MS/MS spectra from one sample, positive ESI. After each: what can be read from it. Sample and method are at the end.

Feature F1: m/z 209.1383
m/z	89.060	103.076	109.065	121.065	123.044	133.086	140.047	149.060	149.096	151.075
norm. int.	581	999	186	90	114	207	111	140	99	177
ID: Fragments: 121.065 C8H9O+, 109.065 C7H9O+, 103.076 C5H11O2+, 89.060 C4H9O2+. [M+H]+ of C9H20O5; best candidate, uncertain: COCCOCCOCCOCCO. Elutes at 1.4 min.
Chance of each structure for C9H20O5 [M+H]+: 54% COCCOCCOCCOCCO; 46% other

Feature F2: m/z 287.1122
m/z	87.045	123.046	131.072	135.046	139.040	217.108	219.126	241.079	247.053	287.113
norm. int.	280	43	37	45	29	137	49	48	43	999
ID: Ion formula probably C13H19O7+. This scan alone may not settle the call. Elutes at 1.4 min.

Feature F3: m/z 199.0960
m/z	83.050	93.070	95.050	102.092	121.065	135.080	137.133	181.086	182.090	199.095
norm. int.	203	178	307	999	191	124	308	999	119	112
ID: Main product ions: 181.086 C10H13O3+, 135.080 C9H11O+, 121.065 C8H9O+, 95.050 C6H7O+, 93.070 C7H9+, 83.050 C5H7O+. Likely formula C10H14O4 ([M+H]+, ion C10H15O4+). Elutes at 1.4 min.

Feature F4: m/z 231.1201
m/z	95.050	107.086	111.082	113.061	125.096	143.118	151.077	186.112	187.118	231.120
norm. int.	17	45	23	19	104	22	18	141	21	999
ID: Ion formula C9H20NaO5+; adduct and structure open. This ion alone may not settle the call. Elutes at 1.4 min.

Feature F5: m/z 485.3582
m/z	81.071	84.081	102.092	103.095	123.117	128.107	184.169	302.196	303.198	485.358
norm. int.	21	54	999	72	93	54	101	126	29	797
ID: Fragments: 302.196 C15H28NO5+, 184.169 C11H22NO+, 128.107 C7H14NO+, 123.117 C9H15+, 102.092 C5H12NO+, 84.081 C5H10N+. [M+H]+ of C26H48N2O6, probably CC1(C)CC(OC(=O)CCC(=O)OC2CC(C)(C)N(CCO)C(C)(C)C2)CC(C)(C)N1CCO. Class: Piperidines. Elutes at 1.4 min.
Chance of each structure for C26H48N2O6 [M+H]+: 72% CC1(C)CC(OC(=O)CCC(=O)OC2CC(C)(C)N(CCO)C(C)(C)C2)CC(C)(C)N1CCO; 4% CCON1C(C)(C)CC(OC(=O)CCC(=O)OC2CC(C)(C)N(OCC)C(C)(C)C2)CC1(C)C; 24% other

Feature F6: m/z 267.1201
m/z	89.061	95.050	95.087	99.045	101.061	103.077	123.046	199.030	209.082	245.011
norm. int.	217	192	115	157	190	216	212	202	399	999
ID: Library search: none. No confident formula. Small ions: 99.045 C5H7O2+, 95.050 C6H7O+. Elutes at 1.4 min.

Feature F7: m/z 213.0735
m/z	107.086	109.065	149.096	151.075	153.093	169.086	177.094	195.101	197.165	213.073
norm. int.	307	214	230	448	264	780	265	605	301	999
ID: Ion formula probably C8H14NaO5+. This ion alone may not settle the call. Elutes at 1.4 min.

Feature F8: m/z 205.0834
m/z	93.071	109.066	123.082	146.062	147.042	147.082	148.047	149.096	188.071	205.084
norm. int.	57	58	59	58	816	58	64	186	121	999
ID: Likely formula C10H14O3 ([M+Na]+, ion C10H14NaO3+). This ion alone may not settle the call. Elutes at 1.4 min.

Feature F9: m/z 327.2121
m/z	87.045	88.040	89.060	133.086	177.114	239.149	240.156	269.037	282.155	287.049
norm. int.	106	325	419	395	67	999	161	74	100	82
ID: Fragment formulas: 239.149 C10H23O6+, 89.060 C4H9O2+, 88.040 C3H6NO2+. Likely formula C13H27NO7 ([M+NH4]+, ion C13H31N2O7+). Elutes at 1.4 min.

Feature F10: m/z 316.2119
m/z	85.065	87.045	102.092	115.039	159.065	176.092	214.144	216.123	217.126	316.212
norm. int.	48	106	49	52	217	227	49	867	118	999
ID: Assigned ions: 216.123 C10H18NO4+, 214.144 C11H20NO3+, 176.092 C7H14NO4+, 159.065 C7H11O4+, 115.039 C5H7O3+, 87.045 C4H7O2+. [M+H]+ of C16H29NO5; best candidate, uncertain: COC(=O)CCC(=O)OCCN1C(C)(C)CC(O)CC1(C)C. Elutes at 1.4 min.
Chance of each structure for C16H29NO5 [M+H]+: 63% COC(=O)CCC(=O)OCCN1C(C)(C)CC(O)CC1(C)C; 6% C=C(CC(=O)OC)OOCCN1C(C)(C)CC(O)CC1(C)C; 3% COC(=O)CCC(=O)OCCN1C(C)(C)CCC(O)C1(C)C; 28% other

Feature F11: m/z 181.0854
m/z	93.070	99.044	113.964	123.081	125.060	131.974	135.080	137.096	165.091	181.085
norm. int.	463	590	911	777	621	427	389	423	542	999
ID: Fragments: 125.060 C7H9O2+, 123.081 C8H11O+. Ion formula probably C10H13O3+. Elutes at 1.4 min.

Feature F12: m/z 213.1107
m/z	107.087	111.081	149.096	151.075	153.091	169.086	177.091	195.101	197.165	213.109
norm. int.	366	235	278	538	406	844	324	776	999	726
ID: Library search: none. No confident formula. Losses from the precursor: H2O to 195.101, 2 H2O to 177.091, C2H4O2 to 153.091, CH2O2 + H2O to 149.096. Small ions: 111.081 C7H11O+. Elutes at 1.3 min.

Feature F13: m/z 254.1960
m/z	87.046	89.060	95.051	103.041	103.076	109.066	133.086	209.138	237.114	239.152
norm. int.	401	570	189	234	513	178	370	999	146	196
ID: Fragments: 209.138 C9H21O5+, 103.076 C5H11O2+, 89.060 C4H9O2+. Likely formula C11H24O5 ([M+NH4]+, ion C11H28NO5+). Elutes at 1.4 min.

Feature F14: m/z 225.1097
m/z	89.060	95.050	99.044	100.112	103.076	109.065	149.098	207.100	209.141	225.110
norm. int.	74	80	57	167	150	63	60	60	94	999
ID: Likely formula C10H18O4 ([M+Na]+, ion C10H18NaO4+). Elutes at 1.4 min.

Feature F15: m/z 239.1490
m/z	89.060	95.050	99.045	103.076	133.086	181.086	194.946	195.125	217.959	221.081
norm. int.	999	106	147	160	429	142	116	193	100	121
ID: Fragments: 103.076 C5H11O2+, 99.045 C5H7O2+, 95.050 C6H7O+, 89.060 C4H9O2+. [M+H]+ of C10H22O6; a weak lead is pentaethylene glycol, OCCOCCOCCOCCOCCO or something close to it. Elutes at 1.3 min.
Chance of each structure for C10H22O6 [M+H]+: 43% pentaethylene glycol, OCCOCCOCCOCCOCCO; 57% other

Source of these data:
Organism: Homo sapiens
MS platform: Q Exactive
Preparation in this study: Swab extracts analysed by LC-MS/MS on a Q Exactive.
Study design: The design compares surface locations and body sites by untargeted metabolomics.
Sample: area: right; material: skin swab
Data set: MS Human habitat Group 3
MassIVE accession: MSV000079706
